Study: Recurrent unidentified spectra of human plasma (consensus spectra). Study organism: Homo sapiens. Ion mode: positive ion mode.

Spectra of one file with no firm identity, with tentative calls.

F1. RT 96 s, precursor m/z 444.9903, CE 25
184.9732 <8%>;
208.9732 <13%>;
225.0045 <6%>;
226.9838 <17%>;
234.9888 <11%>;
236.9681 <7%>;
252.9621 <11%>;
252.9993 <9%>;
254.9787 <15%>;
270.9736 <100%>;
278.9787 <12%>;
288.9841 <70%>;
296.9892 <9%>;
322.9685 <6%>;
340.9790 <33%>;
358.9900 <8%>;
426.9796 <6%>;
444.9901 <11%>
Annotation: Reads as inorganic or metal-containing ion.

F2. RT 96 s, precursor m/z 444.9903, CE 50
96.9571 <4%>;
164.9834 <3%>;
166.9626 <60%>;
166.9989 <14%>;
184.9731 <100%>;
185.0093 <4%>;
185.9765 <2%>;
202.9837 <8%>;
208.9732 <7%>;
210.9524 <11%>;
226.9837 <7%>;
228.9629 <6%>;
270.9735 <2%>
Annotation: Reads as inorganic or metal-containing ion.

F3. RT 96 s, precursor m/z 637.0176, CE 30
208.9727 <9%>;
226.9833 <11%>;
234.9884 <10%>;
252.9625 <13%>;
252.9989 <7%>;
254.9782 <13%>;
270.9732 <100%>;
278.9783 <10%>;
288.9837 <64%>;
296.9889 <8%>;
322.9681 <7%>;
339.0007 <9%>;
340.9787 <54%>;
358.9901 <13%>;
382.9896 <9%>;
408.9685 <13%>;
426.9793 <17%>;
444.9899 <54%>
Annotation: Reads as inorganic or metal-containing ion.

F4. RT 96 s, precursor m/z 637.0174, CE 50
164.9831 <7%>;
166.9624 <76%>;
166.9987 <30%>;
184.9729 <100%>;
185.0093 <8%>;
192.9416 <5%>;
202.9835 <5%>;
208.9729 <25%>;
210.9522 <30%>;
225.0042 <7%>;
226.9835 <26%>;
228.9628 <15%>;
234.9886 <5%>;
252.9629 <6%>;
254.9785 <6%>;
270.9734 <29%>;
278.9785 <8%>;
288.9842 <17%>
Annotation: Reads as inorganic or metal-containing ion.

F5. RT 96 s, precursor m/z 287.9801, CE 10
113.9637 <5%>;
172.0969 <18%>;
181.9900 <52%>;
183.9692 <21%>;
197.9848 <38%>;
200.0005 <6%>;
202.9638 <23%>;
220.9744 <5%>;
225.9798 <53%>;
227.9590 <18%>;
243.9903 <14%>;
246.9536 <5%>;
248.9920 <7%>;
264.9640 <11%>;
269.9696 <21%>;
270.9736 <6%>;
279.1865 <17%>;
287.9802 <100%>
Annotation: Probably not a sample metabolite as such: iron adduct ion, FeC8H10NO7+.

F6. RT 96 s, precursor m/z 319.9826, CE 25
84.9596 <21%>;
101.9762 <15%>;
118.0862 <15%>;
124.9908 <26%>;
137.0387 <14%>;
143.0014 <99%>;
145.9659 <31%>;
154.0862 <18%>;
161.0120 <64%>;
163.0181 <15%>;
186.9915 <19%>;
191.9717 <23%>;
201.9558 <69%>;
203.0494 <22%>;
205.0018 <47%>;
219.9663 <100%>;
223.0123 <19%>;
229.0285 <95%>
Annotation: Reads as inorganic or metal-containing ion. This scan alone may not settle the call.

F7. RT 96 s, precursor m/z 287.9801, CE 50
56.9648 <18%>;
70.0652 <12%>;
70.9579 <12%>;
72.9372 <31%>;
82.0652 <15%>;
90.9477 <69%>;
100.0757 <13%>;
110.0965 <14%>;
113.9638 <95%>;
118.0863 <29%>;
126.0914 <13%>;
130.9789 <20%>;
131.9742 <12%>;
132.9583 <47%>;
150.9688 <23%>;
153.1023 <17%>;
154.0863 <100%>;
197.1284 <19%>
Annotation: Reads as inorganic or metal-containing ion. This scan alone may not settle the call.

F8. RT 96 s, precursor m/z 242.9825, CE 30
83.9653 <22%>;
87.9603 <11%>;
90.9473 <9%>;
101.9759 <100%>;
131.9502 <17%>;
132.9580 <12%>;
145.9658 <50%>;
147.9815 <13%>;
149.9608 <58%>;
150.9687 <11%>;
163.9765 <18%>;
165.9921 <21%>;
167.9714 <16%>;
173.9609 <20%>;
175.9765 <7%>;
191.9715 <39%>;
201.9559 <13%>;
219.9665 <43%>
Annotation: Reads as inorganic or metal-containing ion.

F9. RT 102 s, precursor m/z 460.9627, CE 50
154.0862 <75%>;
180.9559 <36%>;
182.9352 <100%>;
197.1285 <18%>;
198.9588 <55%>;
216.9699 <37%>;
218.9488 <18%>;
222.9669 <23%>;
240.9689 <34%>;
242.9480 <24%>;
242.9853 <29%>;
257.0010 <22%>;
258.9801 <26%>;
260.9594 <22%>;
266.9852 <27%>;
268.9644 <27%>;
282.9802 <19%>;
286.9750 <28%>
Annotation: Reads as inorganic or metal-containing ion.

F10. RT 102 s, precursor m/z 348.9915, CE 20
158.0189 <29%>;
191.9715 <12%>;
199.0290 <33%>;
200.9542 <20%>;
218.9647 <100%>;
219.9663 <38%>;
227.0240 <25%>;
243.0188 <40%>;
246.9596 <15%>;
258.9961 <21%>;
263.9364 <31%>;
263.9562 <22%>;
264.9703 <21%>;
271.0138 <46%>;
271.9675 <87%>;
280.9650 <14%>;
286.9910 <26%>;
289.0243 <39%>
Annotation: Reads as inorganic or metal-containing ion.

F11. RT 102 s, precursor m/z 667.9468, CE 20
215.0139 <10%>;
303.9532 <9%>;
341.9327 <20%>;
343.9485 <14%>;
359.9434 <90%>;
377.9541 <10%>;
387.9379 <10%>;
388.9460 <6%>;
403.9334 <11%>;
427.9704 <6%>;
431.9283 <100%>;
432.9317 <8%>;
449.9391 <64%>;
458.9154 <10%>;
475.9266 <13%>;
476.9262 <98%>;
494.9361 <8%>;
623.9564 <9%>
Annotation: Reads as inorganic or metal-containing ion.

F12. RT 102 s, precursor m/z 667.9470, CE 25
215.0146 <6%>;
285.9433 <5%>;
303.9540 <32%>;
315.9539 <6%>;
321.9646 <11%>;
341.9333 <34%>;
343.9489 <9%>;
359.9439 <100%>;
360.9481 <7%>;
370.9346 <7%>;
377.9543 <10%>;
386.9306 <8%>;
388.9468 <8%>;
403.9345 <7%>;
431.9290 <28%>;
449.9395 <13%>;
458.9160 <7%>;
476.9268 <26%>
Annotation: Reads as inorganic or metal-containing ion.

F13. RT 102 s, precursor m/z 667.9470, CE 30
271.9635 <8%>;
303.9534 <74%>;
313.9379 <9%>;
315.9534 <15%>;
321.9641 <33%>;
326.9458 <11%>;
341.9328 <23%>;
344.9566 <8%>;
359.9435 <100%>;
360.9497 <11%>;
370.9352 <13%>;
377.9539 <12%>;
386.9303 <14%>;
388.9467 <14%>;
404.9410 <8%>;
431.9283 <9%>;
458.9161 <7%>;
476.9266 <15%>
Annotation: Reads as inorganic or metal-containing ion.

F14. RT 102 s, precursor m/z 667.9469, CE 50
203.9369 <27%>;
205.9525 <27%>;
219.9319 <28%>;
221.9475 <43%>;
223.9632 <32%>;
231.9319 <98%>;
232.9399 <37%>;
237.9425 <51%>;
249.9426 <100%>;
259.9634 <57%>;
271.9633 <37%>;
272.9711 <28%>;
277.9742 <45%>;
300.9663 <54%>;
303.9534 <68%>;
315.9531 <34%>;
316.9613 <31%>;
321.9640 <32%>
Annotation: Reads as inorganic or metal-containing ion.

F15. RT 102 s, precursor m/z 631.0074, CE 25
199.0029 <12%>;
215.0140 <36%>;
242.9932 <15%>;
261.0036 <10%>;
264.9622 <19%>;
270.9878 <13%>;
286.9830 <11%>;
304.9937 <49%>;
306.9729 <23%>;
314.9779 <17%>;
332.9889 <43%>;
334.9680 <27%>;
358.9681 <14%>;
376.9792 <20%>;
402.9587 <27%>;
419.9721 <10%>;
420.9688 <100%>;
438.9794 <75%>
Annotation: Reads as inorganic or metal-containing ion.
